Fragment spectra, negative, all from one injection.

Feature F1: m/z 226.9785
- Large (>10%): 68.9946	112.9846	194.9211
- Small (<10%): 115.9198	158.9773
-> Likely inorganic or metal-containing ion. (p = 0.80). Elutes at 140 s. CE 30.

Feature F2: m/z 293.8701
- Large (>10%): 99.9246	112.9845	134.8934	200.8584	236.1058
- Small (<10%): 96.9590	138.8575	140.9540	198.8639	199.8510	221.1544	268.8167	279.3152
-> Likely inorganic or metal-containing ion. (p = 0.80). Elutes at 140 s. CE 30.

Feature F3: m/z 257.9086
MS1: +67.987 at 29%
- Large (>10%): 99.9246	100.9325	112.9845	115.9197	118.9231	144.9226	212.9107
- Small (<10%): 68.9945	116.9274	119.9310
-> Likely inorganic or metal-containing ion. (p = 0.80). Elutes at 140 s. CE 30.

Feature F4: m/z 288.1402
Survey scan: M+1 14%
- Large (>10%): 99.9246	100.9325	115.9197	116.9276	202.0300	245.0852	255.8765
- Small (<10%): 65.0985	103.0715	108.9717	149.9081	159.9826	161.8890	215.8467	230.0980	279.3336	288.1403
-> Formula candidates: C20H18NO- (score 0.27, explains 32%). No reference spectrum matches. Elutes at 140 s. CE 30.

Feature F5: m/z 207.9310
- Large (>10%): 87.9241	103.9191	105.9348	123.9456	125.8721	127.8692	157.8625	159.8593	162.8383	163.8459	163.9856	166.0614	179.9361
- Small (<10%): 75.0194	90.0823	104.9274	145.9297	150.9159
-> Likely inorganic or metal-containing ion. (p = 0.80). Elutes at 140 s. CE 30.

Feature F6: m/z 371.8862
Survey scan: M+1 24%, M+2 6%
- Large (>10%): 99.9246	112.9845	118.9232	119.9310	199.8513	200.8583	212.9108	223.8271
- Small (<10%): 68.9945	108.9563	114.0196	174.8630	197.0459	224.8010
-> Likely inorganic or metal-containing ion. (p = 0.80). Elutes at 141 s. CE 30.

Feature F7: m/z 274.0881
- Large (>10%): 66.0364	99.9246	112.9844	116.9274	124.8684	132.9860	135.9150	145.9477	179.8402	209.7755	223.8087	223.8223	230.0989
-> Ion formula probably C15H13FNO3-. Some main peaks are unassigned, so the spectrum may be mixed. Elutes at 141 s. CE 30.

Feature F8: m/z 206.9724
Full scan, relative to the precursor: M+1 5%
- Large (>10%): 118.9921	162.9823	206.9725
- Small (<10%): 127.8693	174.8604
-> Likely inorganic or metal-containing ion. (p = 0.80). Elutes at 141 s. CE 30.

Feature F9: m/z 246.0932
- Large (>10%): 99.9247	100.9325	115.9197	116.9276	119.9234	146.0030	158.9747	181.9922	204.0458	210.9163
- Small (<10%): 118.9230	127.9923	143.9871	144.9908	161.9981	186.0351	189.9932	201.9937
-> Likely iron adduct ion: FeC10H22O3-. (p = 0.56). Elutes at 141 s. CE 30.

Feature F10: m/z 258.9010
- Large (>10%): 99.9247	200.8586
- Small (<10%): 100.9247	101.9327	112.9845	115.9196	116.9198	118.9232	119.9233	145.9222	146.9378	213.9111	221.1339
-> Likely inorganic or metal-containing ion. (p = 0.80). Elutes at 141 s. CE 30.

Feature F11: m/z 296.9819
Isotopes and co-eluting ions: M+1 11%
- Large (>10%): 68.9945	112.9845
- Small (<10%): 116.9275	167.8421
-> Likely inorganic or metal-containing ion. (p = 0.80). Elutes at 142 s. CE 30.

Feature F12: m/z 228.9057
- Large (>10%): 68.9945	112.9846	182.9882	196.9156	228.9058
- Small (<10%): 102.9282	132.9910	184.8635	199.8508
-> Likely inorganic or metal-containing ion. This scan alone may not settle the call. (p = 0.78). Elutes at 142 s. CE 30.

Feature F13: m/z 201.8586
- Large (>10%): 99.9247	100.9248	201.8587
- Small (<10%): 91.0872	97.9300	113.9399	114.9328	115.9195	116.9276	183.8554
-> Likely inorganic or metal-containing ion. (p = 0.80). Elutes at 143 s. CE 30.

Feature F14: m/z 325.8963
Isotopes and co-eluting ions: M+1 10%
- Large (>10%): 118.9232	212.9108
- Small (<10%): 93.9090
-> Likely inorganic or metal-containing ion. (p = 0.65). Elutes at 143 s. CE 30.

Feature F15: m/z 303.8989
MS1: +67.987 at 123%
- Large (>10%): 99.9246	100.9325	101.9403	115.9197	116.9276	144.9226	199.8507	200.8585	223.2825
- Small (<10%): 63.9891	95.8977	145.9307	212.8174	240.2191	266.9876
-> Likely inorganic or metal-containing ion. (p = 0.80). Elutes at 143 s. CE 30.

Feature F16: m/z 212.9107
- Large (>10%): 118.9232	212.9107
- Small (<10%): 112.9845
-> Likely inorganic or metal-containing ion. (p = 0.80). Elutes at 144 s. CE 30.

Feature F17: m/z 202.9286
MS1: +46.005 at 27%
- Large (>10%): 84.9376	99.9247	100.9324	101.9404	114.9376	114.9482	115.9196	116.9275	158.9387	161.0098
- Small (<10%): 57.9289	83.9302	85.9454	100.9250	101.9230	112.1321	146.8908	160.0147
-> Likely inorganic or metal-containing ion. (p = 0.80). Elutes at 144 s. CE 30.

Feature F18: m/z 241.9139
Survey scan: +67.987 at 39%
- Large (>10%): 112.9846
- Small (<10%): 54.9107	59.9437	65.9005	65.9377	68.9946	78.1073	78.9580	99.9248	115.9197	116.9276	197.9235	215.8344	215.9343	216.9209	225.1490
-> Likely inorganic or metal-containing ion. (p = 0.80). Elutes at 144 s. CE 30.

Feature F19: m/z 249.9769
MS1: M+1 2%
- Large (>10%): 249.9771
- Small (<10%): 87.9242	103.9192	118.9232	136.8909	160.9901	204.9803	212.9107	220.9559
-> Likely inorganic or metal-containing ion. (p = 0.80). Elutes at 144 s. CE 30.

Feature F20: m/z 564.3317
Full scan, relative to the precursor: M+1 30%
- Large (>10%): 279.2334 [C18H31O2-]
- Small (<10%): 57.9224	90.1047	102.1192	116.8727	116.8774	185.0519	278.7064	363.8068	428.7626
-> A weak lead: LPC 18:2, C26H50NO7P, [M+HCOO]-. (p = 0.57). Elutes at 144 s. CE 30.

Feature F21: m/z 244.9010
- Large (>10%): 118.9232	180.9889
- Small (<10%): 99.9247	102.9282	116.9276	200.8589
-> Likely inorganic or metal-containing ion. (p = 0.80) The spectrum may be mixed. Elutes at 144 s. CE 30.

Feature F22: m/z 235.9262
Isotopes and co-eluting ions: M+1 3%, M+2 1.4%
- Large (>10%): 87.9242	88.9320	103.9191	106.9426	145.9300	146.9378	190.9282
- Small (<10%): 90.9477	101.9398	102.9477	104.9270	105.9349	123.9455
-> Likely inorganic or metal-containing ion. (p = 0.80). Elutes at 145 s. CE 30.

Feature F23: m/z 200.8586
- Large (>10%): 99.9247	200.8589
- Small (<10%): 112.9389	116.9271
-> Likely inorganic or metal-containing ion. (p = 0.80). Elutes at 145 s. CE 30.

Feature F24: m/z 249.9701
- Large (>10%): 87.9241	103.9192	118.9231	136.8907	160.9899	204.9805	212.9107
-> Likely inorganic or metal-containing ion. (p = 0.80) The spectrum may be mixed. Elutes at 145 s. CE 30.

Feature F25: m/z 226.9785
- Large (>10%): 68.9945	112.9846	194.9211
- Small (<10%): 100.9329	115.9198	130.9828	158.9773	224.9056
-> Likely inorganic or metal-containing ion. (p = 0.80). Elutes at 145 s. CE 30.

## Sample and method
Instrument: Thermo Q Exactive HF-X Orbitrap
Preparation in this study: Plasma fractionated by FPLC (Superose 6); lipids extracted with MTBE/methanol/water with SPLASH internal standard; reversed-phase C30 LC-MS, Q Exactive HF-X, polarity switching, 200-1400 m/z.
Study design: Lipidomics of plasma lipoprotein fractions separated by size exclusion chromatography from transgenic mice carrying human PNPLA3 I148M or wild-type PNPLA3. The aim is to compare triglyceride abundance across VLDL fractions to assess VLDL secretion differences.
Run type: pooled QC
Method: reversed phase C30, polarity switching
Sample: sample source: Plasma VLDL Fraction; material: Blood (plasma)
Project: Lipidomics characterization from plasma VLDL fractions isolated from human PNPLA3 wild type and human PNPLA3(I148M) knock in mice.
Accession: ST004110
